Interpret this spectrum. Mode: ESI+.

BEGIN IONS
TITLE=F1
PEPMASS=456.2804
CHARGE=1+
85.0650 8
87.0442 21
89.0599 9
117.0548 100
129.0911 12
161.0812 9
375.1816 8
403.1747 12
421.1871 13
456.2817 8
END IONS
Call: Tentatively C=CCOCCOCCOCCOCCOCCOCCOCCOCC(=O)OC or a related isomer (C20H38O10, [M+NH4]+). Class: Carboxylic acids and derivatives. Estimated probability 0.51. Retention time: 369 s.
Fragment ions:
  85.0650 = C5H9O+
  87.0442 = C4H7O2+
  89.0599 = C4H9O2+
  117.0548 = C5H9O3+
  129.0911 = C7H13O2+
  161.0812 = C7H13O4+
  456.2817 = precursor
Chance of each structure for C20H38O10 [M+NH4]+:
  C=CCOCCOCCOCCOCCOCCOCCOCCOCC(=O)OC (0.41)
  none of these (0.59)

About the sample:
Source given for the study: Ocean Environmental Samples
Acquired on: Q Exactive
Run details: method: Q Exactive
Data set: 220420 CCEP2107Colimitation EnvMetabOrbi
